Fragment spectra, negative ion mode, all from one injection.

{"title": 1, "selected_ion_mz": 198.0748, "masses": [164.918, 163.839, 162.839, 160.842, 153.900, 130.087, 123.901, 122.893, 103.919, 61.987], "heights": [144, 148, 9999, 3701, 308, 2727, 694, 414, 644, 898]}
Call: Ion formula C7H13NNaO4-; adduct and structure open. Another ion of the same compound would help confirm this. Much of the strong signal is not assigned to this ion. The spectrum may be mixed. Eluted at 1.5 min. CE 30.

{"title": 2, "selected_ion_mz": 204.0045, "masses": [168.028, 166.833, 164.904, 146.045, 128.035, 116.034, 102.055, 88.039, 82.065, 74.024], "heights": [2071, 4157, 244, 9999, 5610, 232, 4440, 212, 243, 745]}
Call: Losses from the precursor: HCl to 168.028. Eluted at 0.9 min. CE 30.

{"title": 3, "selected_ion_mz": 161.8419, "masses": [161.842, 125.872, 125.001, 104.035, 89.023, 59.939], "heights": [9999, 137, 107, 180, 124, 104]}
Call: Reads as inorganic or metal-containing ion. A better scan would help confirm this. Eluted at 0.9 min. CE 30.

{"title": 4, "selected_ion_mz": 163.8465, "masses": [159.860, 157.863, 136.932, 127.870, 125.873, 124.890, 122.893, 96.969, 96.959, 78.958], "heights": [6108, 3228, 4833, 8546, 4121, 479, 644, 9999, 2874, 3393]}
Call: Reads as inorganic or metal-containing ion. Eluted at 1.1 min. CE 30.

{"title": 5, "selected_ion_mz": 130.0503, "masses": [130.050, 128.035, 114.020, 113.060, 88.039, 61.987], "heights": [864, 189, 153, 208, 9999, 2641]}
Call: Best ion formula, uncertain: C5H8NO3-. The spectrum may be mixed. Eluted at 1.5 min. CE 30.
Peak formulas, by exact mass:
  88.039 C3H6NO2- loss of C2H2O
  130.050 C5H8NO3- precursor

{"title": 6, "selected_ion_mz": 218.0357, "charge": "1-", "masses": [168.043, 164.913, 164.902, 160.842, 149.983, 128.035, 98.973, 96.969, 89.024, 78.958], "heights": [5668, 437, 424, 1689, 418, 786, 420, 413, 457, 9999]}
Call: Ion C5H14ClNO4P-, likely [M+Cl]- of C5H14NO4P; structure open. Eluted at 0.9 min. CE 30.
Structure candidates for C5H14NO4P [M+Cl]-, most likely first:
  Phosphocholine, C[N+](C)(C)CCOP(=O)([O-])O, p=37%
  other, p=63%

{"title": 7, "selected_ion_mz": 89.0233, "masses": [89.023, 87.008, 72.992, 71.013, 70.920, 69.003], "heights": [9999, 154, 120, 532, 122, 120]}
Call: Losses from the precursor: H2O to 71.013. Eluted at 1.0 min. CE 30.

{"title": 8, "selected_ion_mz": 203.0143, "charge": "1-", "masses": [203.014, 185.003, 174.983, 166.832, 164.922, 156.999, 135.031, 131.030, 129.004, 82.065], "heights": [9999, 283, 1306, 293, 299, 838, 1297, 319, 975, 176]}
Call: Losses from the precursor: H2O to 185.003, C2H4 to 174.983. Eluted at 1.3 min. CE 30.

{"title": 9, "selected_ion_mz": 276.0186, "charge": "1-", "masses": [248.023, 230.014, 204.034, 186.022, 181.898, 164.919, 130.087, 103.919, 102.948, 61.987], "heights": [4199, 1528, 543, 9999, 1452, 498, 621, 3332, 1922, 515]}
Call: Losses from the precursor: CO to 248.023. Eluted at 1.5 min. CE 30.

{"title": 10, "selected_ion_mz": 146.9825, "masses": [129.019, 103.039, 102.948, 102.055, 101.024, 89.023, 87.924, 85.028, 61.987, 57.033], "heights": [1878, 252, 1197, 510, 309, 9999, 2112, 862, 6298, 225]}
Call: Not annotated. The spectrum may be mixed. Eluted at 1.3 min. CE 30.

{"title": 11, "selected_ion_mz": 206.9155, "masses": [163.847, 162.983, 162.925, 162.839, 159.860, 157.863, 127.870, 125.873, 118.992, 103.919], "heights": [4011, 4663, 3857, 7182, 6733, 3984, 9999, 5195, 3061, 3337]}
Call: Reads as inorganic or metal-containing ion. The spectrum may be mixed. Eluted at 1.5 min. CE 30.

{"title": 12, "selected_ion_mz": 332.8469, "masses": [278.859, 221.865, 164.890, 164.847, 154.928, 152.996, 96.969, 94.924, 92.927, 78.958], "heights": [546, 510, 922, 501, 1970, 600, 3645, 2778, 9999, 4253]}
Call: Reads as inorganic or metal-containing ion. Eluted at 1.0 min. CE 30.

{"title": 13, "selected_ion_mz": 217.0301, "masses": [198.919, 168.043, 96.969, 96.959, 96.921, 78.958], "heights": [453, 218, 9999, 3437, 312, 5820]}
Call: Reads as inorganic or metal-containing ion. The spectrum may be mixed. Eluted at 1.0 min. CE 30.

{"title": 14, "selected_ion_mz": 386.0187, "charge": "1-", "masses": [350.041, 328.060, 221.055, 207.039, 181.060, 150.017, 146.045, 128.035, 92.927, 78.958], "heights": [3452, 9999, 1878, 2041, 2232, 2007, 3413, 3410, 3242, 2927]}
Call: Losses from the precursor: HCl to 350.041. Eluted at 0.9 min. CE 30.

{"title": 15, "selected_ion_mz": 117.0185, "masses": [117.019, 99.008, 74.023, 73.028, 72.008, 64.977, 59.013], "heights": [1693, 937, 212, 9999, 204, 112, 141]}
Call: Likely Succinic acid, O=C(O)CCC(=O)O (C4H6O4, [M-H]-). Eluted at 1.0 min. CE 30.
Peak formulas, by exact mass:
  73.028 C3H5O2- loss of CO2
  99.008 C4H3O3- loss of H2O
  117.019 C4H5O4- precursor
Structure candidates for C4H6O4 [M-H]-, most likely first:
  Succinic acid, O=C(O)CCC(=O)O, p=78%
  other, p=22%

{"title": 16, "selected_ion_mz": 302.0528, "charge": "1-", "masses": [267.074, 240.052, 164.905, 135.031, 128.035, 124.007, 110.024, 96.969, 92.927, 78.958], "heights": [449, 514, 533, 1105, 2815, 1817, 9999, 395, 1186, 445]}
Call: Ion C11H12NO9-, likely [M-H-H2O]- of C11H15NO10; structure open. Class: Carboxylic acids and derivatives. Another ion of the same compound would help confirm this. Eluted at 0.9 min. CE 30.
Peak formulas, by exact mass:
  110.024 C5H4NO2-
  128.035 C5H6NO3-
  135.031 C7H5NO2-•

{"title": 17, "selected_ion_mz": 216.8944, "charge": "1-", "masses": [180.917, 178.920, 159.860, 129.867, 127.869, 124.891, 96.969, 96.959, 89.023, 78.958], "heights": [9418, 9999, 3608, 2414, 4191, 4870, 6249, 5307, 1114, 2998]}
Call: Reads as inorganic or metal-containing ion. Eluted at 1.3 min. CE 30.

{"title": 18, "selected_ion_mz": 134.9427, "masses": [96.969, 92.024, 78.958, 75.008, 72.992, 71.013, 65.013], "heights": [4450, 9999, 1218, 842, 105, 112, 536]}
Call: No confident match or formula. The spectrum may be mixed. Eluted at 0.9 min. CE 30.

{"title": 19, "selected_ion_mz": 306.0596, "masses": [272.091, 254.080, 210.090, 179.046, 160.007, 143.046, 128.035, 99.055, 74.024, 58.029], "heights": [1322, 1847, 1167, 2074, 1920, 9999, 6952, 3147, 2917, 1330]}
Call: No confident match or formula. The spectrum may be mixed. Eluted at 1.3 min. CE 30.

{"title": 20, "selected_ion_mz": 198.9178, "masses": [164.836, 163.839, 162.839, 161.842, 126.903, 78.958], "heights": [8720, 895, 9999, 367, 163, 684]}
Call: Reads as inorganic or metal-containing ion. The spectrum may be mixed. Eluted at 0.9 min. CE 30.

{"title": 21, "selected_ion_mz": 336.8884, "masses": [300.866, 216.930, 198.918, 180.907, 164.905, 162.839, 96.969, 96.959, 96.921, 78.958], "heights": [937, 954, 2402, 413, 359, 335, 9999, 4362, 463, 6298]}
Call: Reads as inorganic or metal-containing ion. Eluted at 0.9 min. CE 30.

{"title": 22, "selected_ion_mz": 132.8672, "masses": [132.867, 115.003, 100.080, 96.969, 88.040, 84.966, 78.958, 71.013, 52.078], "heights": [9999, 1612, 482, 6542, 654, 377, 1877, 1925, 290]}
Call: Unknown. Eluted at 1.5 min. CE 30.

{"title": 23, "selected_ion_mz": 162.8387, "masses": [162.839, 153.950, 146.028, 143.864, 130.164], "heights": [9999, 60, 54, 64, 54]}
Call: Reads as inorganic or metal-containing ion. A better scan would help confirm this. Eluted at 1.5 min. CE 30.

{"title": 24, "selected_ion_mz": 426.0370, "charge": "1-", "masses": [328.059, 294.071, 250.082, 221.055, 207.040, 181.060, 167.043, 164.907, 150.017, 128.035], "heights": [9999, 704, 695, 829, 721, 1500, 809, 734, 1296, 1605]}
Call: Formula candidates: C12H17N3O10PS- (score 0.19, explains 75%). Losses from the precursor: H3PO4 to 328.059. Eluted at 0.9 min. CE 30.

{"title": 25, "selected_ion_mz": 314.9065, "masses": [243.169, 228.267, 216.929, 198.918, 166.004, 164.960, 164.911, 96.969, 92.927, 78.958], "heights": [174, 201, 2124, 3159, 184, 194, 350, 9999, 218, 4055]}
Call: Reads as inorganic or metal-containing ion. Eluted at 0.9 min. CE 30.

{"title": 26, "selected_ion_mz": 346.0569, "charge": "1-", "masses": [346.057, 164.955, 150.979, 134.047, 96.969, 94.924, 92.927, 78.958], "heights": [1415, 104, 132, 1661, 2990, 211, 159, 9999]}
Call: Likely adenosine 5'-monophosphate, Nc1ncnc2c1ncn2C1OC(COP(=O)(O)O)C(O)C1O (C10H14N5O7P, [M-H]-). Class: Purine nucleotides. Eluted at 0.9 min. CE 30.
Peak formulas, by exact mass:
  78.958 O3P- metaphosphate
  96.969 H2O4P- dihydrogen phosphate
  134.047 C5H4N5- deprotonated adenine
  346.057 C10H13N5O7P- precursor
Structure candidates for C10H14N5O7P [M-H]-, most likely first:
  adenosine 5'-monophosphate, Nc1ncnc2c1ncn2C1OC(COP(=O)(O)O)C(O)C1O, p=86%
  other, p=14%

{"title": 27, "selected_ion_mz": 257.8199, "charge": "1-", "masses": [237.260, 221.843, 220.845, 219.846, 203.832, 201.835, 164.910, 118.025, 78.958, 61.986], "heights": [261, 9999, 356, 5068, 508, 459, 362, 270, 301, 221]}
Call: Reads as inorganic or metal-containing ion. Eluted at 1.3 min. CE 30.

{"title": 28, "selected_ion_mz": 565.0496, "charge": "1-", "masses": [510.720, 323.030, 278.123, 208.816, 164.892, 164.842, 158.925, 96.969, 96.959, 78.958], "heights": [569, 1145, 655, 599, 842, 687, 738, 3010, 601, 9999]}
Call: Tentatively Uridine diphosphate glucose, O=c1nc(O)ccn1C1OC(COP(=O)(O)OP(=O)(O)OC2OC(CO)C(O)C(O)C2O)C(O)C1O or a related isomer (C15H24N2O17P2, [M-H]-). Class: Pyrimidine nucleotides. Eluted at 1.0 min. CE 30.
Peak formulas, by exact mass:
  78.958 O3P-
  96.969 H2O4P-
  323.030 C14H12O7P-
Structure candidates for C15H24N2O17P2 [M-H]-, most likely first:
  Uridine diphosphate glucose, O=c1nc(O)ccn1C1OC(COP(=O)(O)OP(=O)(O)OC2OC(CO)C(O)C(O)C2O)C(O)C1O, p=58%
  O=CC(O)C(O)C(O)C(CO)OP(=O)(OCC1OC(n2ccc(=O)[nH]c2=O)C(O)C1O)OP(=O)(O)O, p=7%
  O=c1ccn(C2OC(COP(=O)(O)OP(=O)(O)OC3OC(C(O)CO)C(O)C3O)C(O)C2O)c(=O)[nH]1, p=5%
  O=c1ccn(C2OC(COP(=O)(O)OP(=O)(O)OCC3(O)OC(CO)C(O)C3O)C(O)C2O)c(=O)[nH]1, p=5%
  O=c1ccn(C2OC(COP(=O)(O)OP(=O)(O)OC3C(O)C(O)C(O)C(O)C3O)C(O)C2O)c(=O)[nH]1, p=4%
  other, p=21%

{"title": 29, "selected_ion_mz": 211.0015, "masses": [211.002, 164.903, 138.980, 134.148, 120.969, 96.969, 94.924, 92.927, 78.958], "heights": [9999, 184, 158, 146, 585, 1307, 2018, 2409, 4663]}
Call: Ion C5H8O7P-, likely [M-H]- of C5H9O7P; structure open. Eluted at 0.9 min. CE 30.
Peak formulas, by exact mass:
  78.958 O3P-
  96.969 H2O4P-
  120.969 C2H2O4P- loss of C3H6O3
  211.002 C5H8O7P- precursor
Structure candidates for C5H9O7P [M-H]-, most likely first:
  O=P1(O)OC2OCC(O)C(O)C2O1, p=27%
  O=P1(O)OC2OC(CO)C(O)C2O1, p=18%
  other, p=55%

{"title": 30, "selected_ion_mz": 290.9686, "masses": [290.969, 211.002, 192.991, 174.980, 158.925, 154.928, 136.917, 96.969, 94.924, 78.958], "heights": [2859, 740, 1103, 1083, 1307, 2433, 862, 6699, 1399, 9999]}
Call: Losses from the precursor: H3PO4 to 192.991, C5H8O4 to 158.925. Eluted at 0.9 min. CE 30.

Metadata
Species: Homo sapiens
MS platform: Thermo Q Exactive Orbitrap
This injection: material: cultured cells; time: 24 h; method: negative mode, reversed phase; strain: T24 bladder cancer cell line; treatment: normoxia (control); chromatography: Reversed phase; Acquity UPLC HSS T3 (150 x 2.1mm,1.8um)
Dataset: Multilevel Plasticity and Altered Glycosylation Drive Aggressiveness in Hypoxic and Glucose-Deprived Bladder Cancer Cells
